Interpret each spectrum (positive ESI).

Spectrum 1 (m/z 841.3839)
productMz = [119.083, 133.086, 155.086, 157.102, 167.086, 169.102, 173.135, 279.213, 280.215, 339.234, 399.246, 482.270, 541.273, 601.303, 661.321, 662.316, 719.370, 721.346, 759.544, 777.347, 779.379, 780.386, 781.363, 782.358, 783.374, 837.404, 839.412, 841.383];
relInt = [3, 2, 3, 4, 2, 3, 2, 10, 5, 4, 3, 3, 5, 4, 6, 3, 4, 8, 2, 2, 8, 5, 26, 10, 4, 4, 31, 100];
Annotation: Ion formula probably C39H62NaO18+. Another ion of the same compound would help confirm this. Eluted at 360 s.

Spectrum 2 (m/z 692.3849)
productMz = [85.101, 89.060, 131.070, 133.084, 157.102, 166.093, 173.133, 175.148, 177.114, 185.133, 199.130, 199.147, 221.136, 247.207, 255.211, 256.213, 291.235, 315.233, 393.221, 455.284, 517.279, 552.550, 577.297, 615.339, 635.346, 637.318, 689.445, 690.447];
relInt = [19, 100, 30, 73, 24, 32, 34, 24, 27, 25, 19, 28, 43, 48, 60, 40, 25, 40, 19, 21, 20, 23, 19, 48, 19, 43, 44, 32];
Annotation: Ion formula probably C33H58NO14+. A better scan would help confirm this. Eluted at 364 s.

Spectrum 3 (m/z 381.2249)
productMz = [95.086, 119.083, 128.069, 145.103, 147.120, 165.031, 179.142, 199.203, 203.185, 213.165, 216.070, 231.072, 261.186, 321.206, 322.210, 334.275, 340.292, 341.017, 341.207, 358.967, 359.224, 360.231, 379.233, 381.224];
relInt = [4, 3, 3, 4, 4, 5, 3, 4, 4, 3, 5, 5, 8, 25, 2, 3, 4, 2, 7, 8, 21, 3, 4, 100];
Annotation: Ion formula probably C19H34NaO6+. A better scan would help confirm this. Eluted at 364 s.

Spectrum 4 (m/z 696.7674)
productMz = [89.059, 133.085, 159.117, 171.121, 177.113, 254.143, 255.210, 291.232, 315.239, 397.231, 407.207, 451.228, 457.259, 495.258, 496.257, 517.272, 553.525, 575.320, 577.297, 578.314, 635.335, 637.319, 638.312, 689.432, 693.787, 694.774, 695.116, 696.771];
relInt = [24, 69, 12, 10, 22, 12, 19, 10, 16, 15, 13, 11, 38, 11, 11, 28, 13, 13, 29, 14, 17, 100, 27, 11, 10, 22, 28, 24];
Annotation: Fragments with one fitting formula: 159.117 C12H15+, 89.059 C4H9O2+. No confident formula. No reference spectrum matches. Eluted at 365 s.

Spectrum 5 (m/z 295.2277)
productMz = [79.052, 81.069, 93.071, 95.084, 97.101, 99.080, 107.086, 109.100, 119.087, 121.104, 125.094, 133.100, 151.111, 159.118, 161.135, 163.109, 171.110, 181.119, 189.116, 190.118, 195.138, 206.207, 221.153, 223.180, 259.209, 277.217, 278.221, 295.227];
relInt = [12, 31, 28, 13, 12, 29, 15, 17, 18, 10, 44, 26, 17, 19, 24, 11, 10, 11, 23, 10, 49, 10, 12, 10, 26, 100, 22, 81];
ion = ["", "C6H9+", "", "", "C7H13+", "C6H11O+", "C8H11+", "C8H13+", "", "", "", "", "C10H15O+", "", "", "", "", "", "", "", "C12H19O2+", "", "C14H21O2+", "", "", "C18H29O2+", "", "C18H31O3+ (precursor)"]
Annotation: Composition C18H31O3+; not identified further. A better scan would help confirm this. Eluted at 359 s.

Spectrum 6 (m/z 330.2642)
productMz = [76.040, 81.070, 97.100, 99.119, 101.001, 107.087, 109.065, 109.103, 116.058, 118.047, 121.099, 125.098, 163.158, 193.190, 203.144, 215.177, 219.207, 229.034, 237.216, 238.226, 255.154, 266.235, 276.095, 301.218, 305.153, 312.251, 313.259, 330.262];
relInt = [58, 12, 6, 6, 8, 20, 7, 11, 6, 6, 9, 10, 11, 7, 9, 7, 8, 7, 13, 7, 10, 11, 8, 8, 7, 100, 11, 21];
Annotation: Composition C18H36NO4+; not identified further. Eluted at 359 s.

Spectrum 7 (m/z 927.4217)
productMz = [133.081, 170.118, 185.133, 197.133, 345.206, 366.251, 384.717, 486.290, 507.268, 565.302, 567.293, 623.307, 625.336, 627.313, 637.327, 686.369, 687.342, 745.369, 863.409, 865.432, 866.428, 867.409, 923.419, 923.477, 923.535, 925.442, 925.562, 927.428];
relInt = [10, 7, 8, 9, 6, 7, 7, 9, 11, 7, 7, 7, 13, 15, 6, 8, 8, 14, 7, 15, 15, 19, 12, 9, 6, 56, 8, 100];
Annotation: Fragments with one fitting formula: 170.118 C9H16NO2+. No confident formula. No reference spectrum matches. Eluted at 357 s.

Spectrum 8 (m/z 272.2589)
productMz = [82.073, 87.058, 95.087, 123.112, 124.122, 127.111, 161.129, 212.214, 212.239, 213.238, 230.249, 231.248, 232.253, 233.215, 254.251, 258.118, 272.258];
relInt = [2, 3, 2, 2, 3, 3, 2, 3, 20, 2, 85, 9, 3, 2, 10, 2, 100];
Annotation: Composition C16H34NO2+; not identified further. A better scan would help confirm this. Eluted at 360 s.

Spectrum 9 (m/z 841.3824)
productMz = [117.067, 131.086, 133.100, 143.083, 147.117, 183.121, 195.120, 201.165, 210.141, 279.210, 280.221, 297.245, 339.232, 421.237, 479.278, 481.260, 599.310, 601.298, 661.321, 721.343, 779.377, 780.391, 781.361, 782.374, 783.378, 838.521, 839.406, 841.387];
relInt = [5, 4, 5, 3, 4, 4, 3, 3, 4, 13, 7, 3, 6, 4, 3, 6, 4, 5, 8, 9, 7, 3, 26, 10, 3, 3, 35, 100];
ion = ["", "C10H11+", "", "", "C11H15+", "", "", "C15H21+", "", "C21H27+", "", "", "C23H31O2+", "C27H33O4+", "C28H40NaO5+", "", "", "C31H46NaO10+", "C33H50NaO12+", "", "", "", "C37H58NaO16+", "C39H58O16+•", "", "", "", "C39H62NaO18+ (precursor)"]
Annotation: Ion formula probably C39H62NaO18+. Another ion of the same compound would help confirm this. Eluted at 358 s.

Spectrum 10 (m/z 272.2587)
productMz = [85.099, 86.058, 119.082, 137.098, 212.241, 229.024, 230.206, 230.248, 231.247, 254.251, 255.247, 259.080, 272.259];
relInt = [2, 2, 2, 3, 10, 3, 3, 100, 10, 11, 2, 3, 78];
ion = ["", "", "", "", "", "", "", "C14H32NO+", "", "", "", "", "C16H34NO2+ (precursor)"]
Annotation: Likely formula C16H33NO2 ([M+H]+, ion C16H34NO2+). A better scan would help confirm this. Eluted at 359 s.
Ranked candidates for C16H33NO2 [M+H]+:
  N-dodecyl-N-(2-hydroxyethyl)acetamide, CCCCCCCCCCCCN(CCO)C(C)=O: 44%
  CC(=O)NCCCCCCCCCCCCCCO (in silico): 3%
  something else: 53%

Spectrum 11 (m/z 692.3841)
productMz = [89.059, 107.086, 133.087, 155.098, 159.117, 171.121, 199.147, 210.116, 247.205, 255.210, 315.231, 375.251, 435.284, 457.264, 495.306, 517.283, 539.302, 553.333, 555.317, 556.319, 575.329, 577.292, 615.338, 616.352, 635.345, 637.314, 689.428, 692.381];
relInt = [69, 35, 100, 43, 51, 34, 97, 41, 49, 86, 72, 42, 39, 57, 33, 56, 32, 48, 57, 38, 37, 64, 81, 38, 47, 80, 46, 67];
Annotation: Ion formula probably C33H58NO14+. A better scan would help confirm this. Eluted at 363 s.

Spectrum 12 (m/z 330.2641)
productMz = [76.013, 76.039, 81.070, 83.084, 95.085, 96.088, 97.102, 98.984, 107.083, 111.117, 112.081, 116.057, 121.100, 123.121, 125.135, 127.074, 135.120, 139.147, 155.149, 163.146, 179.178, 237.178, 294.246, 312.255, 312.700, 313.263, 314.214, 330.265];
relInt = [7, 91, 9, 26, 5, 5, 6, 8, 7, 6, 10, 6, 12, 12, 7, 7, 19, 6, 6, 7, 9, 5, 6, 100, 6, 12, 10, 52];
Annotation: Composition C18H36NO4+; not identified further. A better scan would help confirm this. Eluted at 358 s.

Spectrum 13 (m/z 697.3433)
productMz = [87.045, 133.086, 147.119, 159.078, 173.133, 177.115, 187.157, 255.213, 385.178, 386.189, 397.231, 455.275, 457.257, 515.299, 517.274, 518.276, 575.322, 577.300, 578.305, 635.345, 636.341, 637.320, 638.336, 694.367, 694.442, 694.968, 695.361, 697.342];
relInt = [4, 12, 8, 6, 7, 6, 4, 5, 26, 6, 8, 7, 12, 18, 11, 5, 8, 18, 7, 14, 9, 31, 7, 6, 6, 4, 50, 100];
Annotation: Ion formula probably C33H54NaO14+. A better scan would help confirm this. Eluted at 361 s.

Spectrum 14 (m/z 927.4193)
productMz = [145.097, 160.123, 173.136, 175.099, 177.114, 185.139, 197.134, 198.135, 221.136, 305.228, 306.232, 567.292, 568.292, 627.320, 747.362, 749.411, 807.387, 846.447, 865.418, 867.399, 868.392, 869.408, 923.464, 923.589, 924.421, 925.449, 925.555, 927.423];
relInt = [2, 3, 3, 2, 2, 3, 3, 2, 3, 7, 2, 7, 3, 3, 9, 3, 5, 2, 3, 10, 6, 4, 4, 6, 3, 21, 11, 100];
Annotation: Ion formula probably C43H68NaO20+. A better scan would help confirm this. Eluted at 365 s.

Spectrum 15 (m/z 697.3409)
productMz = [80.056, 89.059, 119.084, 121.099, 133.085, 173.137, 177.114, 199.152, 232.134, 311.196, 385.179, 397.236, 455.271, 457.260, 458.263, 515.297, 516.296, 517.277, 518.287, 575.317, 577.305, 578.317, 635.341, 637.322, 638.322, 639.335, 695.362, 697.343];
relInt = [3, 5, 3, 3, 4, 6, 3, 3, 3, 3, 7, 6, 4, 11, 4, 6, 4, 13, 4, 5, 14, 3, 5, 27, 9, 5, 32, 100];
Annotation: Ion formula probably C33H54NaO14+. A better scan would help confirm this. Eluted at 361 s.

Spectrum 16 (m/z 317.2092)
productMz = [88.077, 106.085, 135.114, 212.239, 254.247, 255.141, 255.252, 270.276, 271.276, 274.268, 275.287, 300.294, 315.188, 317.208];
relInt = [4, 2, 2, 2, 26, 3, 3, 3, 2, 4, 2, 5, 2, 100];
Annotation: Composition C18H30NaO3+; not identified further. Another ion of the same compound would help confirm this. Eluted at 361 s.

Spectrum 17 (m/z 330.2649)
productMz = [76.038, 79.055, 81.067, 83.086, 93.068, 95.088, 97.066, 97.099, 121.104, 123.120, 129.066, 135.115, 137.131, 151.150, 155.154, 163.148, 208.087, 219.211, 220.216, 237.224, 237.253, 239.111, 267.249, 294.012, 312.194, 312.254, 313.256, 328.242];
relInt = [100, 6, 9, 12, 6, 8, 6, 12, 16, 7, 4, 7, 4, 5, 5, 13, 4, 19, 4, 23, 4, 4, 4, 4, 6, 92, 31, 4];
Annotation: Composition C18H36NO4+; not identified further. A better scan would help confirm this. Eluted at 361 s.

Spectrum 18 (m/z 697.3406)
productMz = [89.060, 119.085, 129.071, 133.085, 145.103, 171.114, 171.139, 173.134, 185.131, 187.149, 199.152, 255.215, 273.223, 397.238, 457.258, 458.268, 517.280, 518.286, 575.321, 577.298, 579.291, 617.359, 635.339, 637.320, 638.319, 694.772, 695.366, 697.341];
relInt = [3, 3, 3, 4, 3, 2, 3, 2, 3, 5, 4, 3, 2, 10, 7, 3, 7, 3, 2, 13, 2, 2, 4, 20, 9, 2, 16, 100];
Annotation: Ion formula probably C33H54NaO14+. A better scan would help confirm this. Eluted at 363 s.

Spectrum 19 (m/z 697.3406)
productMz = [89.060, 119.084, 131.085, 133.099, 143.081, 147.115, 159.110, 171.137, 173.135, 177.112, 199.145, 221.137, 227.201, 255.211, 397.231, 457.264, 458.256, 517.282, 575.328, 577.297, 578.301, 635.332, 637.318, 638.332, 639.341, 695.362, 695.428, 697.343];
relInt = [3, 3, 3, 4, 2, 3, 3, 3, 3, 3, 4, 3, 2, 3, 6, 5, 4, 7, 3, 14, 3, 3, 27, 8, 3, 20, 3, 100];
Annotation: Ion formula probably C33H54NaO14+. A better scan would help confirm this. Eluted at 362 s.

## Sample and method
Organism or sample type: Homo sapiens
Acquired on: maXis impact HD
Sample: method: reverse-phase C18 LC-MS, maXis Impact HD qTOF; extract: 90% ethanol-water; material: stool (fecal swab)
Study: American Gut Phase 1 - Metabolomics
Keywords: human, stool, fecal, metabolome
